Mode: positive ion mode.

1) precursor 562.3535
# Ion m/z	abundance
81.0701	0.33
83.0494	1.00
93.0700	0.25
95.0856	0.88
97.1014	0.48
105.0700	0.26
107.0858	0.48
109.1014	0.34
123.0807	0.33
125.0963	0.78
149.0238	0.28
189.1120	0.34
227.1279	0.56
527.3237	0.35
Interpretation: Candidate ion formulas, none certain: C35H48NO5+ (95% of fragment height). Assuming C35H48NO5+: fragments: 227.1279 C12H19O4+, 189.1120 C9H17O4+, 149.0238 C8H5O3+, 109.1014 C8H13+, 107.0858 C8H11+, 105.0700 C8H9+, 97.1014 C7H13+, 95.0856 C7H11+, 93.0700 C7H9+, 83.0494 C5H7O+, 81.0701 C6H9+. Observed at 308 s.

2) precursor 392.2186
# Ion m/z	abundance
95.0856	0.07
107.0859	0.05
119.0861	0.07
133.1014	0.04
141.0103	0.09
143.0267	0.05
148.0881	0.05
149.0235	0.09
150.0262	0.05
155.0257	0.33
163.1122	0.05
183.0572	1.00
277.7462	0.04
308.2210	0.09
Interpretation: By mass alone: 119.0861 C9H11+, 95.0856 C7H11+. Observed at 346 s.

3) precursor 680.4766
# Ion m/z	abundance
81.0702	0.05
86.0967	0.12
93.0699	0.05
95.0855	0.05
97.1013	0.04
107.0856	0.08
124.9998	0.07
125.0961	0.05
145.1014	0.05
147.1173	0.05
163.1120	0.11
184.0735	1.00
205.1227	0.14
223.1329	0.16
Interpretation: By mass alone: 163.1120 C11H15O+, 147.1173 C11H15+, 107.0856 C8H11+, 95.0855 C7H11+, 86.0967 C5H12N+, 81.0702 C6H9+. Candidate ion formulas, none certain: C35H70NO9S+ (96% of fragment height). Observed at 376 s.

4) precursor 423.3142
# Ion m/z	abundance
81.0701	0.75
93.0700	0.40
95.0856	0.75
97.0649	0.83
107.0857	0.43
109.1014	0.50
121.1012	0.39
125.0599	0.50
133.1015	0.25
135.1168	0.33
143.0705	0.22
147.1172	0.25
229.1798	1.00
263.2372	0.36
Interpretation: By mass alone: 147.1172 C11H15+, 143.0705 C7H11O3+, 135.1168 C10H15+, 133.1015 C10H13+, 125.0599 C7H9O2+, 109.1014 C8H13+, 107.0857 C8H11+, 97.0649 C6H9O+, 95.0856 C7H11+, 93.0700 C7H9+, 81.0701 C6H9+. Candidate ion formulas, none certain: C22H47O5S+ (95% of fragment height). Observed at 381 s.

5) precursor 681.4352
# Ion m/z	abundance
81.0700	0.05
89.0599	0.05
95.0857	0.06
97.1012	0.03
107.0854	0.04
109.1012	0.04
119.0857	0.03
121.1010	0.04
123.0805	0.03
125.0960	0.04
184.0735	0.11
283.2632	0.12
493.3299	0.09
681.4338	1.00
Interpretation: By mass alone: 119.0857 C9H11+, 109.1012 C8H13+, 107.0854 C8H11+, 97.1012 C7H13+, 95.0857 C7H11+, 89.0599 C4H9O2+, 81.0700 C6H9+. Observed at 406 s.

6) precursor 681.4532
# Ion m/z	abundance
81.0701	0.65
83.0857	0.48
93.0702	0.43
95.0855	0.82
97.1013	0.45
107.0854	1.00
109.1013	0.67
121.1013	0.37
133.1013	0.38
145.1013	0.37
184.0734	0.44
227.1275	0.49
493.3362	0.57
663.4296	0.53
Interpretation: By mass alone: 145.1013 C11H13+, 133.1013 C10H13+, 109.1013 C8H13+, 107.0854 C8H11+, 97.1013 C7H13+, 95.0855 C7H11+, 93.0702 C7H9+, 83.0857 C6H11+, 81.0701 C6H9+. Candidate ion formulas, none certain: C45H61O5+ (89% of fragment height). Observed at 412 s.

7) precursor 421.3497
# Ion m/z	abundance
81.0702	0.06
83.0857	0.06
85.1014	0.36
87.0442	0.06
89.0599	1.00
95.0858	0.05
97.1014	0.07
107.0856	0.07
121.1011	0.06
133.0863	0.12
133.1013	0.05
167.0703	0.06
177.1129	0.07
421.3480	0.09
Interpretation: By mass alone: 133.1013 C10H13+, 133.0863 C6H13O3+, 107.0856 C8H11+, 97.1014 C7H13+, 95.0858 C7H11+, 89.0599 C4H9O2+, 87.0442 C4H7O2+, 85.1014 C6H13+, 83.0857 C6H11+, 81.0702 C6H9+. Observed at 412 s.

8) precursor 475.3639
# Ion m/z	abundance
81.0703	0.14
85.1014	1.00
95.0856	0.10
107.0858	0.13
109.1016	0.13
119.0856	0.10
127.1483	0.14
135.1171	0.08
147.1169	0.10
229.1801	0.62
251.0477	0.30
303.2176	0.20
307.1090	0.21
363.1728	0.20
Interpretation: Candidate ion formulas, none certain: C26H51O7+ (79% of fragment height). The first would be C26H50O7 as [M+H]+. Assuming C26H51O7+: peaks explained: 303.2176 C16H31O5+, 229.1801 C13H25O3+, 147.1169 C11H15+, 135.1171 C10H15+, 127.1483 C9H19+, 119.0856 C9H11+, 109.1016 C8H13+, 107.0858 C8H11+, 95.0856 C7H11+, 85.1014 C6H13+, 81.0703 C6H9+. Observed at 432 s.

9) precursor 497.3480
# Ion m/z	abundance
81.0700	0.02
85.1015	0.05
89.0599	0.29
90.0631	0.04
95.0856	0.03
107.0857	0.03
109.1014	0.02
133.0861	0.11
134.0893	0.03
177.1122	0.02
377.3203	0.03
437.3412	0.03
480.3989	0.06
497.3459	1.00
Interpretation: Candidate ion formulas, none certain: C28H49O7+ (71% of fragment height). The first would be C28H48O7 as [M+H]+. Assuming C28H49O7+: assigned ions: 109.1014 C8H13+, 107.0857 C8H11+, 95.0856 C7H11+, 85.1015 C6H13+, 81.0700 C6H9+. Observed at 436 s.

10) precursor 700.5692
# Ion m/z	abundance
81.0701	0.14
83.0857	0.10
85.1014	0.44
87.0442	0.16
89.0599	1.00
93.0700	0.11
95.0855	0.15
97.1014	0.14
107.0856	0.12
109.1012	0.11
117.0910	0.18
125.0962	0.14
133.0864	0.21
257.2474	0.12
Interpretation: By mass alone: 133.0864 C6H13O3+, 117.0910 C6H13O2+, 109.1012 C8H13+, 107.0856 C8H11+, 97.1014 C7H13+, 95.0855 C7H11+, 93.0700 C7H9+, 89.0599 C4H9O2+, 87.0442 C4H7O2+, 85.1014 C6H13+, 83.0857 C6H11+, 81.0701 C6H9+. Observed at 453 s.

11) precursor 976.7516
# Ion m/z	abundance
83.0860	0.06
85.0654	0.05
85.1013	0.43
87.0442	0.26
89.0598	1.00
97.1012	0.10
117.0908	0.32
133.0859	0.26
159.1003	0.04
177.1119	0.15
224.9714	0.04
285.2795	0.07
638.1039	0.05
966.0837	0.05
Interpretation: By mass alone: 133.0859 C6H13O3+, 117.0908 C6H13O2+, 97.1012 C7H13+, 89.0598 C4H9O2+, 87.0442 C4H7O2+, 85.1013 C6H13+, 83.0860 C6H11+. Observed at 495 s.

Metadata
Source given for the study: Homo sapiens
Instrument: Q Exactive
Material: surface swab
Extract: ethanol
Setting: house
Dataset: Homechem LCMS data
